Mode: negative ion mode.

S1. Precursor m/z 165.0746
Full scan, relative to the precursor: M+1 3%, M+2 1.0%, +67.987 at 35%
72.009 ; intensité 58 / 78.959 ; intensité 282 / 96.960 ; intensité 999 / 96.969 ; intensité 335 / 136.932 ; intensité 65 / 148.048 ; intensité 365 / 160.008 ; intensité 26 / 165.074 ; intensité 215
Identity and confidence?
Neutral losses: NH3 to 148.048. Observed at 4.4 min. Collision energy 35.

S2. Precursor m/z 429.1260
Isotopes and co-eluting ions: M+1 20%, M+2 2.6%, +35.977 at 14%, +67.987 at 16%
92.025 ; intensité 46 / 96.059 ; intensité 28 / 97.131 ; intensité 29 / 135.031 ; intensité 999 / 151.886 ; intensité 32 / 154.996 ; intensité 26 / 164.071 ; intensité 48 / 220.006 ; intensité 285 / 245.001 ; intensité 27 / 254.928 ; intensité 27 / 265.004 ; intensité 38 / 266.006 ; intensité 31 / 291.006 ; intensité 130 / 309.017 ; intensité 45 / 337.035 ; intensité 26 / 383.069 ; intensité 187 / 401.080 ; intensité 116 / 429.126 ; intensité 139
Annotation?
C16H21N4O10-; most likely C16H22N4O10 as [M-H]-. No structure assigned. A better scan would help confirm this. (p = 0.92). Observed at 4.4 min. Collision energy 35.
Candidates for C16H22N4O10 [M-H]-, with the chance of each: O=c1[nH]cnc2c1ncn2C1OC(CO)C(OC2OC(CO)C(O)C(O)C2O)C1O (0.12); something else (0.88)
Peak assignments: 92.025 C4H2N3-; 135.031 C5H3N4O-; 164.071 C9H10NO2-; 429.126 C16H21N4O10- (precursor)

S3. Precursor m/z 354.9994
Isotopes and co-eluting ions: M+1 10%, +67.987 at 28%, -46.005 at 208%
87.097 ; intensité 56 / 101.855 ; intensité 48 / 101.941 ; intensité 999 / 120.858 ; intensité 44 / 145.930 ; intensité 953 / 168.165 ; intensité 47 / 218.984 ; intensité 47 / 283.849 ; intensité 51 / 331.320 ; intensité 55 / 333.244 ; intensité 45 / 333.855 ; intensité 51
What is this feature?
Reads as inorganic or metal-containing ion. (p = 0.65). Observed at 4.5 min. Collision energy 35.

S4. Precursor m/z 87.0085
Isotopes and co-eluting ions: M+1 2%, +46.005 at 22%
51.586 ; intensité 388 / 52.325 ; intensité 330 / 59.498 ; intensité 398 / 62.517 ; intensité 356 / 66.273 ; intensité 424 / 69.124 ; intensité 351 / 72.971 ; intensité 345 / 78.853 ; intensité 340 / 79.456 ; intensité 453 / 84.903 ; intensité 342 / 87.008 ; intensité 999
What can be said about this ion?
Best ion formula, uncertain: C3H3O3-. May be an in-source fragment. Much of the strong signal is not assigned to this ion. Observed at 4.4 min. Collision energy 35.

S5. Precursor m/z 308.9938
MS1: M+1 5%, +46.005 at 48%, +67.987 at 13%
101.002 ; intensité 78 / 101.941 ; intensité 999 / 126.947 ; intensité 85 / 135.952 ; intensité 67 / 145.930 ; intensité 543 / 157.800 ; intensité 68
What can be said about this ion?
Reads as inorganic or metal-containing ion. A better scan would help confirm this. (p = 0.78). Observed at 4.5 min. Collision energy 35.

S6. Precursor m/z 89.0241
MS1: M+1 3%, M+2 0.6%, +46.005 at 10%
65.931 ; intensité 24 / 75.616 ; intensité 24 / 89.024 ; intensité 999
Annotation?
The ion is C3H5O3-. A better scan would help confirm this. Observed at 4.4 min. Collision energy 35.

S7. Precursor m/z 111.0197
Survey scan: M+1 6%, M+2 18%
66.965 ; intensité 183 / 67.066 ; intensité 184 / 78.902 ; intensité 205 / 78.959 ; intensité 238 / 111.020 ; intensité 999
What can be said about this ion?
Reads as inorganic or metal-containing ion. (p = 0.65). Observed at 4.4 min. Collision energy 35.

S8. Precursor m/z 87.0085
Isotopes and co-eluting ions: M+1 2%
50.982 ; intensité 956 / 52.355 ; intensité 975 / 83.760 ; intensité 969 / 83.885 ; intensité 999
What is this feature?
The ion is C3H3O3-. May be an in-source fragment. Much of the strong signal is not assigned to this ion. Observed at 4.5 min. Collision energy 35.

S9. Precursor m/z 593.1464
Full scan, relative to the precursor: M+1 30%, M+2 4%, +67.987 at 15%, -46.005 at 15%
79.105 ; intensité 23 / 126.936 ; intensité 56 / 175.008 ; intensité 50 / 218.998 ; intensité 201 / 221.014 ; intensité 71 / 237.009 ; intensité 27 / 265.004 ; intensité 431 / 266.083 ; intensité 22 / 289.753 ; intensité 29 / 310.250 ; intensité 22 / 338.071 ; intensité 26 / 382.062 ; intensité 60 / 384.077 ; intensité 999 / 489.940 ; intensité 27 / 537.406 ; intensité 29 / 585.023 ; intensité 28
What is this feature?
Candidate ion formulas, none certain: C26H29N2O12S-, score 0.13. Observed at 4.5 min. Collision energy 35.

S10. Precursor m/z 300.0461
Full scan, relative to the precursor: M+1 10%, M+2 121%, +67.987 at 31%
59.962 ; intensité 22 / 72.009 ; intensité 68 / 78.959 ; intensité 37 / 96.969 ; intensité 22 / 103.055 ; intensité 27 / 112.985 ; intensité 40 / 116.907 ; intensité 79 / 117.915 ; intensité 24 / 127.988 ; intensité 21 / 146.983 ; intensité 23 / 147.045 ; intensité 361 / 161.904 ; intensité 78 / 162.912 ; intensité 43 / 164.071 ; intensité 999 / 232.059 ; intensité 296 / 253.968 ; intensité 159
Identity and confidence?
Candidate ion formulas, none certain: C13H15ClNO3S-, score 0.22. Observed at 4.5 min. Collision energy 35.

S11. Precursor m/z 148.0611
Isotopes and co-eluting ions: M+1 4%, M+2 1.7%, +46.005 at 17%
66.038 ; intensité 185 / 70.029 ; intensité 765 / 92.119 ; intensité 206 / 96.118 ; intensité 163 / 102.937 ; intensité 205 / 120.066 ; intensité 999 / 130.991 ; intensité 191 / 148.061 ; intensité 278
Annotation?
C5H10NO4-; most likely C5H11NO4 as [M-H]-. No structure assigned. A better scan would help confirm this. (p = 0.71). Observed at 4.6 min. Collision energy 35.
Candidates for C5H11NO4 [M-H]-, with the chance of each: N-[1,3-dihydroxy-2-(hydroxymethyl)propan-2-yl]formamide, O=CNC(CO)(CO)CO (0.31); N-(2,3,4-trihydroxybutyl)formamide, O=CNCC(O)C(O)CO (0.03); something else (0.66)
Peak assignments: 70.029 C3H4NO- (C2H6O3 lost); 120.066 C4H10NO3- (CO lost); 148.061 C5H10NO4- (precursor)

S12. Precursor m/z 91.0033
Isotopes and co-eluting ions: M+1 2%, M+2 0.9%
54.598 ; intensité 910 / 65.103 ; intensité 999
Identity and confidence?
Reads as inorganic or metal-containing ion. A better scan would help confirm this. (p = 0.70). Observed at 4.4 min. Collision energy 35.

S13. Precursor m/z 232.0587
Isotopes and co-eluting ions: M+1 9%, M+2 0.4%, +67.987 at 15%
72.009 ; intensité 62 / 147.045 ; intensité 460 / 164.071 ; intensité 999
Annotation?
[M-H+HCOONa]- of C9H11NO2, probably Phenylalanine, NC(Cc1ccccc1)C(=O)O. This ion alone may not settle the call. (p = 0.84). Observed at 4.4 min. Collision energy 35.
Peak assignments: 72.009 C2H2NO2-; 147.045 C9H7O2- from *C(Cc1ccccc1)C(=O)O; 164.071 C9H10NO2- (CHNaO2 lost)

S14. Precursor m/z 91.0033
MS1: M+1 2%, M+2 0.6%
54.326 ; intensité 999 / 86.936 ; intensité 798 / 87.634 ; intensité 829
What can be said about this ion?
Reads as inorganic or metal-containing ion. A better scan would help confirm this. (p = 0.71). Observed at 4.3 min. Collision energy 35.

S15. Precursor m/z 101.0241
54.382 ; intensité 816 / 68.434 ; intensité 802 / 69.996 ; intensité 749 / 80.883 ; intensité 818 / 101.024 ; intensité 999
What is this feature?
The ion is C4H5O3-. May be an in-source fragment. Much of the strong signal is not assigned to this ion. The spectrum may be mixed. Observed at 4.4 min. Collision energy 35.

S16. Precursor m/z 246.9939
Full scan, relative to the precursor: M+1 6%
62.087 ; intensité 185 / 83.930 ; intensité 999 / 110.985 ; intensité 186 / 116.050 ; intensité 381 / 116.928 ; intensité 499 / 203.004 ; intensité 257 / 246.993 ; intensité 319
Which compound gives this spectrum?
Reads as inorganic or metal-containing ion. (p = 0.80). Observed at 4.5 min. Collision energy 35.

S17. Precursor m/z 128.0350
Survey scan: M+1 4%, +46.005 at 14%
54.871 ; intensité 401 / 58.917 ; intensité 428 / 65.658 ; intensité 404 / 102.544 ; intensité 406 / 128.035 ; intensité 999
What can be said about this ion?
Best ion formula, uncertain: C5H6NO3-. May be an in-source fragment. Much of the strong signal is not assigned to this ion. Observed at 4.5 min. Collision energy 35.

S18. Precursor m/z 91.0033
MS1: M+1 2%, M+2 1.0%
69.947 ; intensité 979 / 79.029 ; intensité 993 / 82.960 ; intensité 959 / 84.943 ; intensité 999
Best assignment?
Reads as inorganic or metal-containing ion. (p = 0.65). Observed at 4.5 min. Collision energy 35.

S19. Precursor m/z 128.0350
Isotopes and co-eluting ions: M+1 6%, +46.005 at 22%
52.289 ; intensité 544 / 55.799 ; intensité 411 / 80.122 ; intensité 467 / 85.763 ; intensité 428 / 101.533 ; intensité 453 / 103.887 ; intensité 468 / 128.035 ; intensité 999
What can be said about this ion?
Best ion formula, uncertain: C5H6NO3-. May be an in-source fragment. Much of the strong signal is not assigned to this ion. Observed at 4.4 min. Collision energy 35.

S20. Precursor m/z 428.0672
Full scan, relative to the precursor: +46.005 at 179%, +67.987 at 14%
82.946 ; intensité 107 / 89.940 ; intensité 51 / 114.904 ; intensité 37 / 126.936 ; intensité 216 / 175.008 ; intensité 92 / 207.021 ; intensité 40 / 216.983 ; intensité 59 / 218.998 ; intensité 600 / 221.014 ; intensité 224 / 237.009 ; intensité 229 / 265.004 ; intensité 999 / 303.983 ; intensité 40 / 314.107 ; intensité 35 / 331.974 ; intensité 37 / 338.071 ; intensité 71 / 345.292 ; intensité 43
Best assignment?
Candidate ion formulas, none certain: C18H20ClNO7P-, score 0.13. Observed at 4.4 min. Collision energy 35.

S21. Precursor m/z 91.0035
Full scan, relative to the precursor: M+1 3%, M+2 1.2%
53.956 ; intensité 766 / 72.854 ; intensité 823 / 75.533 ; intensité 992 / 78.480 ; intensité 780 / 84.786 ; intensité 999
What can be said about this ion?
Reads as inorganic or metal-containing ion. A better scan would help confirm this. (p = 0.78). Observed at 4.6 min. Collision energy 35.

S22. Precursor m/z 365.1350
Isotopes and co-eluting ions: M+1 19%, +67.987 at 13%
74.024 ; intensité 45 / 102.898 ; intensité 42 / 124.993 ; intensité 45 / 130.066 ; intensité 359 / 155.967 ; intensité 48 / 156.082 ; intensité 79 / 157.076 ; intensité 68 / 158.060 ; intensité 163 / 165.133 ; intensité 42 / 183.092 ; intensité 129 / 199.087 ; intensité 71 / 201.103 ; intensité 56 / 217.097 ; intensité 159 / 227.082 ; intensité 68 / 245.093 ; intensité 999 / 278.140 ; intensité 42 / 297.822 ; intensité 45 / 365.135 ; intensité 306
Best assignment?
[M-H]- of C17H22N2O7; best candidate, uncertain: Tryptophan 2-C-mannoside, NC(Cc1c(C2OC(CO)C(O)C(O)C2O)[nH]c2ccccc12)C(=O)O. (p = 0.64). Observed at 4.3 min. Collision energy 35.
Candidates for C17H22N2O7 [M-H]-, with the chance of each: Tryptophan 2-C-mannoside, NC(Cc1c(C2OC(CO)C(O)C(O)C2O)[nH]c2ccccc12)C(=O)O (0.64); O=C(O)C1Cc2c([nH]c3ccccc23)C(C(O)C(O)C(O)C(O)CO)N1 (0.05); NC(Cc1c[nH]c2ccccc12)C(=O)C(O)C(=O)C(O)C(O)C(O)CO (0.03); something else (0.28)
Peak assignments: 74.024 C2H4NO2-; 130.066 C9H8N-; 156.082 C11H10N-; 157.076 C10H9N2-; 158.060 C10H8NO-; 183.092 C12H11N2-; 199.087 C12H11N2O-; 201.103 C12H13N2O-; 217.097 C12H13N2O2-; 227.082 C13H11N2O2-; 245.093 C13H13N2O3-; 278.140 C15H20NO4- (C2HNO3 lost); 365.135 C17H21N2O7- (precursor)

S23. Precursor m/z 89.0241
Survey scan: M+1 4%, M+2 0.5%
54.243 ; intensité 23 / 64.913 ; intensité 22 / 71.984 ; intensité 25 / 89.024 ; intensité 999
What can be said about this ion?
The ion is C3H5O3-. A better scan would help confirm this. Observed at 4.5 min. Collision energy 35.

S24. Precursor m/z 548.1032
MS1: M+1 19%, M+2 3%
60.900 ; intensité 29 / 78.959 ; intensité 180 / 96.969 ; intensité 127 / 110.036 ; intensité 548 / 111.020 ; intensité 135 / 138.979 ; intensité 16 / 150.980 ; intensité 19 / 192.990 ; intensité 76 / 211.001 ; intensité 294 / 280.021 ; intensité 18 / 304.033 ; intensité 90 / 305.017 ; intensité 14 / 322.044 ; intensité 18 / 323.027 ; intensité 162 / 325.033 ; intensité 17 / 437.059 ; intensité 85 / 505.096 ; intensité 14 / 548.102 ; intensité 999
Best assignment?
Tentatively Nc1ccn(C2OC(CO)C(OP(=O)(O)OCC3OC(n4ccc(=O)[nH]c4=O)C(O)C3O)C2O)c(=O)n1 or a related isomer (C18H24N5O13P, [M-H]-). (p = 0.52). Observed at 4.4 min. Collision energy 35.
Candidates for C18H24N5O13P [M-H]-, with the chance of each: Nc1ccn(C2OC(CO)C(OP(=O)(O)OCC3OC(n4ccc(=O)[nH]c4=O)C(O)C3O)C2O)c(=O)n1 (0.41); Nc1ccn(C2OC(COP(=O)(O)OC3C(CO)OC(n4ccc(=O)[nH]c4=O)C3O)C(O)C2O)c(=O)n1 (0.28); something else (0.31)
Peak assignments: 78.959 O3P-; 96.969 H2O4P-; 110.036 C4H4N3O-; 111.020 C4H3N2O2-; 192.990 C5H6O6P-; 211.001 C5H8O7P-; 304.033 C9H11N3O7P-; 323.027 C9H12N2O9P-; 437.059 C14H18N2O12P-; 548.102 C18H23N5O13P- (precursor)

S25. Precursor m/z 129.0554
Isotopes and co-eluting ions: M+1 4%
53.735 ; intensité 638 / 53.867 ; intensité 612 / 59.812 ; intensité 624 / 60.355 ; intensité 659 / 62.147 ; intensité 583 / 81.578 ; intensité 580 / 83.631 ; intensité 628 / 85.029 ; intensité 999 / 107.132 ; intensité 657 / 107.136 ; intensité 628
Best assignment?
The ion is C6H9O3-. A better scan would help confirm this. Much of the strong signal is not assigned to this ion. Observed at 4.4 min. Collision energy 35.

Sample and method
Sample origin: Homo sapiens
Mass spectrometer: Thermo Fusion Tribrid Orbitrap
Study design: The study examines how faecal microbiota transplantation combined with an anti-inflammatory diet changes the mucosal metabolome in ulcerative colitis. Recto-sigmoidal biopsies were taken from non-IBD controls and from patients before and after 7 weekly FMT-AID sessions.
Clinical group: ulcerative colitis
Treatment: after FMT-AID
Material: colon biopsy
Run details: chromatography: Reversed phase; ACQUITY UPLC CSH C18 (100 x 1 mm, 1.7 um); factor: Post-FMT
Data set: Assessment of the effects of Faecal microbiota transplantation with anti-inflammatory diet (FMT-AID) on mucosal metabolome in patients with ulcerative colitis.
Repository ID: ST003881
